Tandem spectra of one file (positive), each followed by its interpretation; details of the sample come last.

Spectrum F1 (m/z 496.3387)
[91.0587, 10] [97.1011, 9][C7H13+] [107.0820, 8] [151.1105, 10] [167.1473, 13] [177.1165, 14] [184.0738, 100][C5H15NO4P+] [185.0773, 17] [185.1504, 12] [353.3018, 10] [369.2779, 11][C18H42O5P+ (loss of C6H9NO2)] [461.3578, 9] [463.3456, 11] [496.3405, 36][C24H51NO7P+ precursor]
Identity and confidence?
Composition C24H51NO7P+; not identified further. Class: Glycerophospholipids. This scan alone may not settle the call. Retention time: 6.1 min.

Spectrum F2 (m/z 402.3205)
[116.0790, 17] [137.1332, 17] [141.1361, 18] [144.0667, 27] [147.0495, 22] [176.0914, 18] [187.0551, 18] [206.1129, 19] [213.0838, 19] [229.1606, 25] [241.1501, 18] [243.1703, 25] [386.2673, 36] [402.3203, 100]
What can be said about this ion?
Best ion formula, uncertain: C22H44NO5+. This scan alone may not settle the call. Much of the strong signal is not assigned to this ion. Retention time: 6.1 min.

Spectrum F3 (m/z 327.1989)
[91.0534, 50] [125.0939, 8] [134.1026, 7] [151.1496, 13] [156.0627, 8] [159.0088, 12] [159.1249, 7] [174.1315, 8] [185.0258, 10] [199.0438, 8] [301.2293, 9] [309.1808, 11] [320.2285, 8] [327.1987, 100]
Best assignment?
Best ion formula, uncertain: C18H31O3S+. May be an in-source fragment. Retention time: 6.1 min.

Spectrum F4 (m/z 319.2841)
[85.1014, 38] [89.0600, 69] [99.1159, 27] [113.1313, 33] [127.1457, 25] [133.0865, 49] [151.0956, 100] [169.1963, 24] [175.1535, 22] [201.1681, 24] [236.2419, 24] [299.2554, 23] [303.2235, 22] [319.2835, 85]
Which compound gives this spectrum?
[M+H]+ of C18H38O4; a weak lead is Triethylene Glycol Monododecyl Ether, CCCCCCCCCCCCOCCOCCOCCO or something close to it. Retention time: 6.1 min.

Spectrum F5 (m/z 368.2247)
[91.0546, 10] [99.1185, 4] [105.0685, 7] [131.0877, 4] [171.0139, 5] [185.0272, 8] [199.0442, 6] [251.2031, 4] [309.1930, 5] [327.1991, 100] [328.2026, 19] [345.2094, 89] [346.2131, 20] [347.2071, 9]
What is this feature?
Best ion formula, uncertain: C20H34NO3S+. This ion alone may not settle the call. Much of the strong signal is not assigned to this ion. Retention time: 6.1 min.

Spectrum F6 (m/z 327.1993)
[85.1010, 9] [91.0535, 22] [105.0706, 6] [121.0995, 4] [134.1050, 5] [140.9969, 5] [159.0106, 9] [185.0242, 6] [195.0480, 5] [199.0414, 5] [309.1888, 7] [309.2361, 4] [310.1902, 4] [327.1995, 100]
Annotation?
Composition C18H31O3S+; not identified further. May be an in-source fragment. Retention time: 6.1 min.

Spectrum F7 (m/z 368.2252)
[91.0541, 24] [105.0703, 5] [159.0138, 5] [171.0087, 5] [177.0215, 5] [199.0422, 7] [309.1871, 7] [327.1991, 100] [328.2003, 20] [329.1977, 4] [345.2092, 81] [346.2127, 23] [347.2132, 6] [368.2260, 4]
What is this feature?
Best ion formula, uncertain: C20H34NO3S+. This ion alone may not settle the call. Much of the strong signal is not assigned to this ion. Retention time: 6.1 min.

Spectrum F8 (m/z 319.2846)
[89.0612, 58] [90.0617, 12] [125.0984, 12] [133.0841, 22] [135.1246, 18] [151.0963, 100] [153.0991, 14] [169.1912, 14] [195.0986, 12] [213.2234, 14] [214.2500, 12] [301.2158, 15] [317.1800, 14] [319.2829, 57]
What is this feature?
[M+H]+ of C18H38O4; a weak lead is Triethylene Glycol Monododecyl Ether, CCCCCCCCCCCCOCCOCCOCCO or something close to it. Retention time: 6.1 min.

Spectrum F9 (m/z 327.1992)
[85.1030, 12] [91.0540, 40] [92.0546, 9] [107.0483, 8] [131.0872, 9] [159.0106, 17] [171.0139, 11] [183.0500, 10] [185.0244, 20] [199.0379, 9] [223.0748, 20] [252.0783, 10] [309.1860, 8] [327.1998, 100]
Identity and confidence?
Best ion formula, uncertain: C18H31O3S+. May be an in-source fragment. Retention time: 6.2 min.

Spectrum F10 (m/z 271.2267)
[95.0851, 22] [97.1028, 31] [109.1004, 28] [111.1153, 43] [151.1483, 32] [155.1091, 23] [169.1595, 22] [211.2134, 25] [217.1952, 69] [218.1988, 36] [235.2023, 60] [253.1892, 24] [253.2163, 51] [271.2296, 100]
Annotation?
Mass differences fit H2O to 253.2163, 3 H2O to 217.1952. Fragments with one fitting formula: 169.1595 C11H21O+, 151.1483 C11H19+, 95.0851 C7H11+. Retention time: 6.2 min.

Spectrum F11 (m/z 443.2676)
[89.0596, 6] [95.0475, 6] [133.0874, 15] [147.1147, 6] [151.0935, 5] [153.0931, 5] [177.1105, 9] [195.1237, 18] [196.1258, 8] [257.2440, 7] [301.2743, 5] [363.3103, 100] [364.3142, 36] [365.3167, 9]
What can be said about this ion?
Mass differences fit SO3 to 363.3103. Fragments with one fitting formula: 89.0596 C4H9O2+. Retention time: 6.2 min.

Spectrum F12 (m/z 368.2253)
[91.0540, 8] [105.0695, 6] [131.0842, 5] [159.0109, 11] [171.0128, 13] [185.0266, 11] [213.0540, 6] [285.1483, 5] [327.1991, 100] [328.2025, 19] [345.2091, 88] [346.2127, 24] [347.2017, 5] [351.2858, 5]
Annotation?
Best ion formula, uncertain: C20H34NO3S+. This ion alone may not settle the call. Retention time: 6.2 min.

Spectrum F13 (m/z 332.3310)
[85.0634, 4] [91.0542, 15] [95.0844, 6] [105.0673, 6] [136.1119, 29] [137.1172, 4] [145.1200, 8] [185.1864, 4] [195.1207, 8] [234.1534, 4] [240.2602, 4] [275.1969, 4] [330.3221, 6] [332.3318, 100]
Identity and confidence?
Best ion formula, uncertain: C23H42N+. Retention time: 6.2 min.

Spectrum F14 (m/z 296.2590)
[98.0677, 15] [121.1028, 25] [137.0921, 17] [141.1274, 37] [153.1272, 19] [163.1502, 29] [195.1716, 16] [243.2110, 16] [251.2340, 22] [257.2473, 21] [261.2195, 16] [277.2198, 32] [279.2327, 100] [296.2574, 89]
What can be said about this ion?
Composition C18H34NO2+; not identified further. Retention time: 6.2 min.

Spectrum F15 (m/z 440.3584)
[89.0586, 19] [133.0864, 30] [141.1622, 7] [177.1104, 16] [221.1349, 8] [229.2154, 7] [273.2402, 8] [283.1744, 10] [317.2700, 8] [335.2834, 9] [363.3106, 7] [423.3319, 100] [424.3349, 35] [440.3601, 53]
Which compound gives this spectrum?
Mass differences fit NH3 to 423.3319. Fragments with one fitting formula: 133.0864 C6H13O3+, 89.0586 C4H9O2+. Retention time: 6.3 min.

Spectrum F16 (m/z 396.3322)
[89.0585, 21] [97.1031, 9] [133.0868, 22][C6H13O3+] [177.1149, 15] [178.1103, 8] [185.1905, 9][C12H25O+] [229.2239, 9] [239.1490, 16][C10H23O6+ (loss of C10H23N)] [294.2215, 7] [335.2715, 7] [379.3072, 100][C20H43O6+ (loss of NH3)] [380.3094, 28] [381.3088, 6] [396.3321, 18][C20H46NO6+ precursor]
What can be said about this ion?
C20H46NO6+; most likely C20H42O6 as [M+NH4]+. No structure assigned. This scan alone may not settle the call. Retention time: 6.3 min.
Candidates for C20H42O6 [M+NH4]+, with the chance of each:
- 0.31 2-[2-[2-[2-(2-decoxyethoxy)ethoxy]ethoxy]ethoxy]ethanol, CCCCCCCCCCOCCOCCOCCOCCOCCO
- 0.10 CC(C)CCCCCCCOCCOCCOCCOCCOCCO
- 0.05 CCCCCCC(C)CCOCCOCCOCCOCCOCCO
- 0.05 CCCCC(C)CCCCOCCOCCOCCOCCOCCO
- 0.04 CCCCCCCC(C)COCCOCCOCCOCCOCCO
- 0.45 other

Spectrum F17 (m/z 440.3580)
[111.0853, 7] [133.0840, 27] [149.0986, 7] [165.1292, 10] [185.1911, 9][C12H25O+] [195.1227, 10][C8H19O5+] [229.2169, 10][C14H29O2+] [283.1758, 21][C12H27O7+ (loss of C10H23N)] [363.3178, 17] [405.3198, 8][C22H45O6+ (loss of H2O + NH3)] [423.3318, 100][C22H47O7+ (loss of NH3)] [424.3361, 31] [425.3360, 12] [440.3575, 40][C22H50NO7+ precursor]
Identity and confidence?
[M+NH4]+ of C22H46O7; a weak lead is CCCCCCCCCCOCCOCCOCCOCCOCCOCCO or something close to it. This scan alone may not settle the call. Retention time: 6.3 min.
Candidates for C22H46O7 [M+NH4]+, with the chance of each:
- 0.55 CCCCCCCCCCOCCOCCOCCOCCOCCOCCO
- 0.04 CC(C)CCCCCCCOCCOCCOCCOCCOCCOCCO
- 0.41 other

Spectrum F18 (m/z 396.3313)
[91.0777, 9] [133.0882, 27] [134.0934, 9] [176.1495, 9] [177.1081, 12] [228.0725, 9] [239.1499, 18][C10H23O6+ (loss of C10H23N)] [296.2860, 12] [337.2919, 11] [377.3225, 17] [379.2353, 9] [379.3066, 100][C20H43O6+ (loss of NH3)] [380.3120, 31] [396.3312, 10][C20H46NO6+ precursor]
What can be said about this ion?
Best ion formula, uncertain: C20H46NO6+. This scan alone may not settle the call. Retention time: 6.3 min.

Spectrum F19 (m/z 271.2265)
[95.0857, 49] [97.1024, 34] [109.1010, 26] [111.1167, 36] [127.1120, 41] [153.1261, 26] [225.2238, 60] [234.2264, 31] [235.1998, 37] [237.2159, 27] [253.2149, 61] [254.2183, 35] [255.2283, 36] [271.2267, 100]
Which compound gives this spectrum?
Composition C16H31O3+; not identified further. Retention time: 6.4 min.

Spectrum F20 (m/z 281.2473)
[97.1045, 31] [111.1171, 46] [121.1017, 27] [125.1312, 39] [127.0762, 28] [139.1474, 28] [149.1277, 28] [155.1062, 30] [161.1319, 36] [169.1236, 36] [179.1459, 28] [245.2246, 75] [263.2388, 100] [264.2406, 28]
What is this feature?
Composition C18H33O2+; not identified further. This scan alone may not settle the call. Retention time: 6.4 min.

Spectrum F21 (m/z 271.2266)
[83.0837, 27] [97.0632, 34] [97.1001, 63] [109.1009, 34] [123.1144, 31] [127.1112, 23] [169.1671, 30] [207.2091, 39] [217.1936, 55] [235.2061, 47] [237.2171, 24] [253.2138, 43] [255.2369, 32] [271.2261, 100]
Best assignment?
Composition C16H31O3+; not identified further. This scan alone may not settle the call. Retention time: 6.4 min.

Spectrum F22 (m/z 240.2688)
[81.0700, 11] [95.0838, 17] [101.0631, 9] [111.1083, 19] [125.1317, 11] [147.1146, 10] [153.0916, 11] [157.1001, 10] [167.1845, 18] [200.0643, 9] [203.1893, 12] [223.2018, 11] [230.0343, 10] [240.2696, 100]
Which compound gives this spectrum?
Fragments with one fitting formula: 125.1317 C9H17+. Retention time: 6.4 min.

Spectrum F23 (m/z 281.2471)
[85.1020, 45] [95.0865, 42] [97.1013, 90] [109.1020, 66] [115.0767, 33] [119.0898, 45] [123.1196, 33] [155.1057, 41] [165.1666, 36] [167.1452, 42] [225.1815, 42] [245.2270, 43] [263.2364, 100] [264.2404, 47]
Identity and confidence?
Composition C18H33O2+; not identified further. Much of the strong signal is not assigned to this ion. Retention time: 6.4 min.

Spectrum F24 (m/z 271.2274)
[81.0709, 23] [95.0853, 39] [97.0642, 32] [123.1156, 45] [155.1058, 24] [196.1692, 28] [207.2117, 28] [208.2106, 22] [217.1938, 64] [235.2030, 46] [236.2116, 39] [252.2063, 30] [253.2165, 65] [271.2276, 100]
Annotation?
Composition C16H31O3+; not identified further. This scan alone may not settle the call. Retention time: 6.4 min.

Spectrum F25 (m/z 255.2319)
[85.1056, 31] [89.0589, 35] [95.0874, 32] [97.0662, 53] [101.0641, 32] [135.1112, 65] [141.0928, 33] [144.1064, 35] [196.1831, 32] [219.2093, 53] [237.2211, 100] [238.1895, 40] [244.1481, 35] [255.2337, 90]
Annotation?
Composition C16H31O2+; not identified further. Much of the strong signal is not assigned to this ion. Retention time: 6.4 min.

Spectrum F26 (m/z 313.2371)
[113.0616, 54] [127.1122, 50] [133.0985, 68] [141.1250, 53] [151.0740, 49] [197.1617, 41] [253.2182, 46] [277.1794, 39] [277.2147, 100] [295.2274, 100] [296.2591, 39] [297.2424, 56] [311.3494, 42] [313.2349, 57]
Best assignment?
Mass differences fit H2O to 295.2274, 2 H2O to 277.2147. Fragments with one fitting formula: 127.1122 C8H15O+. Retention time: 6.4 min.

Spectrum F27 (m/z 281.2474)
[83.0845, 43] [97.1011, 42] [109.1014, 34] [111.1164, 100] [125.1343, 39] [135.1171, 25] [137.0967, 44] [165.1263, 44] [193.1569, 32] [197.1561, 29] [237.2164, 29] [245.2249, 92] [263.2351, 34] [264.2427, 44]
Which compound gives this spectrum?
Composition C18H33O2+; not identified further. This scan alone may not settle the call. Retention time: 6.5 min.

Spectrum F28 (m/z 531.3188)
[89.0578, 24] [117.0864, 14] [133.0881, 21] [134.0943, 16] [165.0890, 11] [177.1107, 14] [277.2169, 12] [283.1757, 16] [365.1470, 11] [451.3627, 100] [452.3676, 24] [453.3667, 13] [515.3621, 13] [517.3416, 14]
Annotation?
Mass differences fit SO3 to 451.3627. Retention time: 6.5 min.

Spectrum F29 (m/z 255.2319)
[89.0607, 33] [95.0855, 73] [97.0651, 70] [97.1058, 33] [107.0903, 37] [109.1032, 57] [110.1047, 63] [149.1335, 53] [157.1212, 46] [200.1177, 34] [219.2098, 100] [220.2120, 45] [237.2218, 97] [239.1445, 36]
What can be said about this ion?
Composition C16H31O2+; not identified further. Much of the strong signal is not assigned to this ion. Retention time: 6.5 min.

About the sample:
Listed for the study as a whole: Homo sapiens, environmental samples
Mass spectrometer: maXis
Preparation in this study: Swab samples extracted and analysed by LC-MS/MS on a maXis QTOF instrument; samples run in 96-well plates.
This injection: material: house floor surface
Study: Amazon skin and environmental samples
MassIVE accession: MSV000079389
